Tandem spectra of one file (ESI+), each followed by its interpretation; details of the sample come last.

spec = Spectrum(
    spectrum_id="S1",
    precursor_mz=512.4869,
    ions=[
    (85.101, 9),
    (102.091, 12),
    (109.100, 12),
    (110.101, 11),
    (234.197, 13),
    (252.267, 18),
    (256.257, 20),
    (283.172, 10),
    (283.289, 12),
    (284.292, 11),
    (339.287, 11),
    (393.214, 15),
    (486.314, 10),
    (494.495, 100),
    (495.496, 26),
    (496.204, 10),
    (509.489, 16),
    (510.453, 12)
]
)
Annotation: Small ions: 85.101 C6H13+. Eluted at 564 s.

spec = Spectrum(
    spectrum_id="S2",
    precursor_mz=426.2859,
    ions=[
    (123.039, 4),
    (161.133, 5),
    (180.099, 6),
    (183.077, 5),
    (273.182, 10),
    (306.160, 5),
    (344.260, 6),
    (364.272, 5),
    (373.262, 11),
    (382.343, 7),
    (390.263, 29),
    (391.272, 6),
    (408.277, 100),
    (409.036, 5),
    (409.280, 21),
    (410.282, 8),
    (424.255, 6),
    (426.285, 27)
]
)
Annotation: Composition C23H40NO6+; not identified further. Eluted at 262 s.

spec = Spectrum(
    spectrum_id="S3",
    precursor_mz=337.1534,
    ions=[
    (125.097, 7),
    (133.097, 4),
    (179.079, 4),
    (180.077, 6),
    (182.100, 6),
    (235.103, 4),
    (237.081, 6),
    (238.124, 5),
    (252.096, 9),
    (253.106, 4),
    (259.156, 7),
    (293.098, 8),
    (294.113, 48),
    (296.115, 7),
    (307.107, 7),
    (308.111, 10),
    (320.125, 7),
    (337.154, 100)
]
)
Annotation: Ion formula probably C20H21N2O3+. This scan alone may not settle the call. Eluted at 242 s.

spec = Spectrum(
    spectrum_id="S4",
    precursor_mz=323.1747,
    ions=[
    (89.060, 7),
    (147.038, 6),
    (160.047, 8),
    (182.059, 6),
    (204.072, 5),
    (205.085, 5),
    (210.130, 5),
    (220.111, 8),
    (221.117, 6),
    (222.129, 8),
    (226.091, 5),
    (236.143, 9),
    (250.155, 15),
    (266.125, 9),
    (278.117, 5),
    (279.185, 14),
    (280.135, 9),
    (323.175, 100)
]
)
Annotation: Composition C20H23N2O2+; not identified further. Eluted at 180 s.

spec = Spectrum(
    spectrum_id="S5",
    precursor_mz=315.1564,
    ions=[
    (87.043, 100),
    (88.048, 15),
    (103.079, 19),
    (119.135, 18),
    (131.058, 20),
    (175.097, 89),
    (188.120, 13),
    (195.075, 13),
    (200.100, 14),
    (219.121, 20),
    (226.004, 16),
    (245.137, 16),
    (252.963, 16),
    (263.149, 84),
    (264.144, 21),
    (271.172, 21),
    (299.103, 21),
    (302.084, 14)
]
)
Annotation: Small ions: 87.043 C4H7O2+. Eluted at 127 s.

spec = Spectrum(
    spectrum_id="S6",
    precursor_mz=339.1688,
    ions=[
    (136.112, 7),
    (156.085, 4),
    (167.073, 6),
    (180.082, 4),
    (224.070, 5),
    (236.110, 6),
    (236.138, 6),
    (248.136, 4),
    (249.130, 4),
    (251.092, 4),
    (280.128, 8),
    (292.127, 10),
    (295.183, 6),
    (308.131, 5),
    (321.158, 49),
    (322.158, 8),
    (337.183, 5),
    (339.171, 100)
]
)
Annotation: Ion formula probably C20H23N2O3+. This scan alone may not settle the call. Eluted at 157 s.
Fragment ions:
339.171 precursor
321.158 C20H21N2O2+ loss of H2O
224.070 C14H10NO2+
167.073 C12H9N+•
136.112 C9H14N+

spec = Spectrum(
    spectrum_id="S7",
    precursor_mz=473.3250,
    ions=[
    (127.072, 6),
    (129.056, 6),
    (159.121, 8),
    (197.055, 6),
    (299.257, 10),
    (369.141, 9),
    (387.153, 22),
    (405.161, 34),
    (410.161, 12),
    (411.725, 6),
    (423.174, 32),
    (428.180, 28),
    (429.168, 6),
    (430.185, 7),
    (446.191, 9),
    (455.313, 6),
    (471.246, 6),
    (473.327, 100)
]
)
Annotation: Ion formula probably C29H45O5+. This scan alone may not settle the call. Much of the strong signal is not assigned to this ion. Eluted at 312 s.

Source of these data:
Species: Homo sapiens
MS platform: maXis impact HD
Preparation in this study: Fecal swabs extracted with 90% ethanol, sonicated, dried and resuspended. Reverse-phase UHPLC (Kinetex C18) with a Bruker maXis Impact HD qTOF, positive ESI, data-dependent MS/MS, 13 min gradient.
Extract: 90% ethanol-water
Material: stool (fecal swab)
Method: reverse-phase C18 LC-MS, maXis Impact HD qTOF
Data set: American Gut Phase 1 - Metabolomics
Tags: human, stool, fecal, metabolome
